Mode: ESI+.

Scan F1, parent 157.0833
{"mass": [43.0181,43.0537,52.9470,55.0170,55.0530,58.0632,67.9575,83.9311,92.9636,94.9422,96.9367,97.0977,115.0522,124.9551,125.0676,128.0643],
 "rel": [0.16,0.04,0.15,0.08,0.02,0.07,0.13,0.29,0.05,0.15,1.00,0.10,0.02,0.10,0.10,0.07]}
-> By mass alone: 55.0170 C3H3O+. No formula scored well. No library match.

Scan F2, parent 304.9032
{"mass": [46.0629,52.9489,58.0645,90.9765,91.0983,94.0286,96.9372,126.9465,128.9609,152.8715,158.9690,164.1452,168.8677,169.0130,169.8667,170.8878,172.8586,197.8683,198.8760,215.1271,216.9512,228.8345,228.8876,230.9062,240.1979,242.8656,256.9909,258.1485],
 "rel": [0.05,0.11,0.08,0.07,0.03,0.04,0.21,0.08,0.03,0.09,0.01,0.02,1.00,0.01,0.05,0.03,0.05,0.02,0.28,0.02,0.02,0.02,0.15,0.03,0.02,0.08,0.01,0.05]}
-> Reads as inorganic or metal-containing ion.

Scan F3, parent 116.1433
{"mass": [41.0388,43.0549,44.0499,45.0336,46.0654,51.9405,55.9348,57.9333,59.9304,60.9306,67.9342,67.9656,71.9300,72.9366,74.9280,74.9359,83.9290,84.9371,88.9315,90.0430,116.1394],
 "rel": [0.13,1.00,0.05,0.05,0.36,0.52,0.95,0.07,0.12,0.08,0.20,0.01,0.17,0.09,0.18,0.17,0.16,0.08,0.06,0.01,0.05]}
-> Fragment formulas: 46.0654 C2H8N+, 43.0549 C3H7+. Likely formula C7H17N ([M+H]+, ion C7H18N+). Much of the strong signal is not assigned to this ion.

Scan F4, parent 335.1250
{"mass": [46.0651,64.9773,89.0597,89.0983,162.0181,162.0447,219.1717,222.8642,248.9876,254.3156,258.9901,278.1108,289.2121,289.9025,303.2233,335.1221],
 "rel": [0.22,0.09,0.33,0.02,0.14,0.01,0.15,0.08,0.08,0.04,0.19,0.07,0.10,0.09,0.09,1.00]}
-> By mass alone: 89.0597 C4H9O2+, 46.0651 C2H8N+. Possible markers: 89.0597 (polyethylene glycol unit). No formula scored well. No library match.

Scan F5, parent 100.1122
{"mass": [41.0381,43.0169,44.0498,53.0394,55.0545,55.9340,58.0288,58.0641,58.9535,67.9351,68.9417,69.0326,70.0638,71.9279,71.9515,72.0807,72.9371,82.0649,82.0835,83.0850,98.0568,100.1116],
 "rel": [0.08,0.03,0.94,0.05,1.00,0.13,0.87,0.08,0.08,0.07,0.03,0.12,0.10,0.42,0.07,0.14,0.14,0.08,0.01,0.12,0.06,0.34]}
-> Losses from the precursor: NH3 to 83.0850, C2H4 to 72.0807, C2H7N to 55.0545, C4H8 to 44.0498. Ion formula probably C6H14N+. This spectrum alone may not be enough to confirm it.
Structure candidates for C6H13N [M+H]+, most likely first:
  CC1CCCCN1: 0.09
  Cyclohexylamine, NC1CCCCC1: 0.05
  none of these: 0.86

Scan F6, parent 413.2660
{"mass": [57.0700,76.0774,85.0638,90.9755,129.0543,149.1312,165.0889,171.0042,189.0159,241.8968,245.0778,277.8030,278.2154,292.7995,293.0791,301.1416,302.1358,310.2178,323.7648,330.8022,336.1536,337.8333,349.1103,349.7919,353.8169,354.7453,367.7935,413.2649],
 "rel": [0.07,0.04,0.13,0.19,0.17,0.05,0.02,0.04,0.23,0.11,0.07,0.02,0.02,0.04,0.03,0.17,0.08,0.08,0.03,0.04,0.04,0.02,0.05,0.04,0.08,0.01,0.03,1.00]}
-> Peaks explained: 301.1416 C16H22NaO4+, 189.0159 C8H6NaO4+, 129.0543 C6H9O3+, 85.0638 C5H9O+. Tentatively Diisooctyl phthalate, CC(C)CCCCCOC(=O)c1ccccc1C(=O)OCCCCCC(C)C or a related isomer (C24H38O4, [M+Na]+). Class: Benzene and substituted derivatives.
Structure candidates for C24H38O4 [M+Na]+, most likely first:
  Dioctyl Phthalate, CCCCCCCCOC(=O)c1ccccc1C(=O)OCCCCCCCC: 0.22
  Diisooctyl phthalate, CC(C)CCCCCOC(=O)c1ccccc1C(=O)OCCCCCC(C)C: 0.12
  CCCCCCC(C)OC(=O)c1ccccc1C(=O)OC(C)CCCCCC: 0.08
  2-hexadecoxycarbonylbenzoic acid, CCCCCCCCCCCCCCCCOC(=O)c1ccccc1C(=O)O: 0.03
  none of these: 0.55

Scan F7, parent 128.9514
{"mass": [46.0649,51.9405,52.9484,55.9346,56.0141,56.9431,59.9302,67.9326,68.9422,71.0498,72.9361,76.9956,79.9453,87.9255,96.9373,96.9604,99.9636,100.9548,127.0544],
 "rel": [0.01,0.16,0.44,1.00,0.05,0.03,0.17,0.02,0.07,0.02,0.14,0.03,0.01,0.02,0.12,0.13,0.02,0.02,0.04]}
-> Reads as inorganic or metal-containing ion.

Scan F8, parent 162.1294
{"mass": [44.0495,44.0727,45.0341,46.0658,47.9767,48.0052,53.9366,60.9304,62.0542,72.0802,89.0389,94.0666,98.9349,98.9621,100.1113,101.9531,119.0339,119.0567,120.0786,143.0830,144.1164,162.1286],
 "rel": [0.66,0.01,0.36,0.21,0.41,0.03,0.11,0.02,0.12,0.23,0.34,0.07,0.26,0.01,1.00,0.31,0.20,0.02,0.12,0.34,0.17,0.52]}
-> By mass alone: 100.1113 C6H14N+, 89.0389 C7H5+, 72.0802 C4H10N+, 44.0495 C2H6N+. No formula scored well. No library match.

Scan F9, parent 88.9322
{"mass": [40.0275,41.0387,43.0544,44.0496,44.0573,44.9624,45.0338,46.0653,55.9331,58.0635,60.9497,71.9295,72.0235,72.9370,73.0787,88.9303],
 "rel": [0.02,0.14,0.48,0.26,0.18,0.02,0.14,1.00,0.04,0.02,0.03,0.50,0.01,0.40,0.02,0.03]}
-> Probably not a sample metabolite as such: iron adduct ion, FeHO2+.

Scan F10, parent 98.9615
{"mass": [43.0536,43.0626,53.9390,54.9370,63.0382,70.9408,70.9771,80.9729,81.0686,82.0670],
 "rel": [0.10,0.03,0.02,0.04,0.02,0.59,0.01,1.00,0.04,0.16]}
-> Reads as inorganic or metal-containing ion.

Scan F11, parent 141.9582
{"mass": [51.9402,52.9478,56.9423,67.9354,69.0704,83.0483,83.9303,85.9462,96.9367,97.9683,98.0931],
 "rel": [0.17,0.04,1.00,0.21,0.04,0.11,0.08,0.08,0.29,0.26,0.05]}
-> Reads as inorganic or metal-containing ion.

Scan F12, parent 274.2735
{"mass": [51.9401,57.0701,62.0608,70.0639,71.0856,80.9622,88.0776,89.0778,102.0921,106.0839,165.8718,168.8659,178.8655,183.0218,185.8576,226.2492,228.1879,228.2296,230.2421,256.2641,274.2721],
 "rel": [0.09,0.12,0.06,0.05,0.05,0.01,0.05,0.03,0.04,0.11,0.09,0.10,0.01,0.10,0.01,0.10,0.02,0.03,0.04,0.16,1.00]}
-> Assigned ions: 102.0921 C5H12NO+, 71.0856 C5H11+, 62.0608 C2H8NO+, 57.0701 C4H9+. Composition C16H36NO2+; not identified further.

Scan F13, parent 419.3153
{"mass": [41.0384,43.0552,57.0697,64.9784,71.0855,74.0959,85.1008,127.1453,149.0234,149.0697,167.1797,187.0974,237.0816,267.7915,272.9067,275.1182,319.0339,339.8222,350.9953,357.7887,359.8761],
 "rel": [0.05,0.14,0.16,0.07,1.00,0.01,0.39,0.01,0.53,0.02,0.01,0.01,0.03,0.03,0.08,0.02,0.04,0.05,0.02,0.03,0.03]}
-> Fragments: 149.0234 C8H5O3+, 85.1008 C6H13+, 71.0855 C5H11+. Tentatively Diisononyl phthalate, CC(C)CCCCCCOC(=O)c1ccccc1C(=O)OCCCCCCC(C)C or a related isomer (C26H42O4, [M+H]+). Class: Benzene and substituted derivatives.
Structure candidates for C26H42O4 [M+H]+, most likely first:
  Diisononyl phthalate, CC(C)CCCCCCOC(=O)c1ccccc1C(=O)OCCCCCCC(C)C: 0.68
  Bis(3,5,5-trimethylhexyl) phthalate, CC(CCOC(=O)c1ccccc1C(=O)OCCC(C)CC(C)(C)C)CC(C)(C)C: 0.08
  none of these: 0.24

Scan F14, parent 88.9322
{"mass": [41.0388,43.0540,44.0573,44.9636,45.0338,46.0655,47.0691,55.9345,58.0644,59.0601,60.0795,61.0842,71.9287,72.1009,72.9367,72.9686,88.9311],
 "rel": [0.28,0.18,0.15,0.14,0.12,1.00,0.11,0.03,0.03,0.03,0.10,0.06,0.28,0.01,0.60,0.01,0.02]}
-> Probably not a sample metabolite as such: iron adduct ion, FeHO2+.

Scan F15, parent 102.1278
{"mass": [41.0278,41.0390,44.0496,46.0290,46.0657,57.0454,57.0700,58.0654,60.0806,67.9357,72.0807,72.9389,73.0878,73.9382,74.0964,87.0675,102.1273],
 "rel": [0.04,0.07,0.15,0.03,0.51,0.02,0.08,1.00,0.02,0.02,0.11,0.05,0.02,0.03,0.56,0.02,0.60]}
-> Losses from the precursor: C2H4 to 74.0964, C4H8 to 46.0657. Fragments: 74.0964 C4H12N+, 58.0654 C3H8N+, 46.0657 C2H8N+, 44.0496 C2H6N+. [M+H]+ of C6H15N, probably Triethylamine, CCN(CC)CC. Class: Organonitrogen compounds.
Structure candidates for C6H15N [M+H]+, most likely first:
  Triethylamine, CCN(CC)CC: 0.80
  none of these: 0.20

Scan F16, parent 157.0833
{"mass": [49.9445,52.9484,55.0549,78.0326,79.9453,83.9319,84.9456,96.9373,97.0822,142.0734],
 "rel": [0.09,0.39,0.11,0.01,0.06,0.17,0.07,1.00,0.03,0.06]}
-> Reads as inorganic or metal-containing ion.

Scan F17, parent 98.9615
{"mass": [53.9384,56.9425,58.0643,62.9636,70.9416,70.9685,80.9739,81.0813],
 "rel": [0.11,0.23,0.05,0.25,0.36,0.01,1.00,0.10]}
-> Reads as inorganic or metal-containing ion.

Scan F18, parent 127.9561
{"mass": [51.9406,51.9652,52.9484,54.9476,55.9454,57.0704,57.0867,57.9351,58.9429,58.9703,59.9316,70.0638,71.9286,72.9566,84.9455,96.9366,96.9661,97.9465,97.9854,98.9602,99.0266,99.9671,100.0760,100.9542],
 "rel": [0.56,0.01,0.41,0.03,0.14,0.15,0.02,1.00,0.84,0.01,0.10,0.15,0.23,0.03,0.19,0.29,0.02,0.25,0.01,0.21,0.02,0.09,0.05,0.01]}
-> Reads as inorganic or metal-containing ion.

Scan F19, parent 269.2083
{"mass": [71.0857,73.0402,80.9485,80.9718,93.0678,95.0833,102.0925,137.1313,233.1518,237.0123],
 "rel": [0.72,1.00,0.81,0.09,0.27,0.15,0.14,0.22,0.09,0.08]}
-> By mass alone: 71.0857 C5H11+. No formula scored well. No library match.

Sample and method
Organism: Homo sapiens
MS platform: 6545 Q-TOF LC/MS
Project: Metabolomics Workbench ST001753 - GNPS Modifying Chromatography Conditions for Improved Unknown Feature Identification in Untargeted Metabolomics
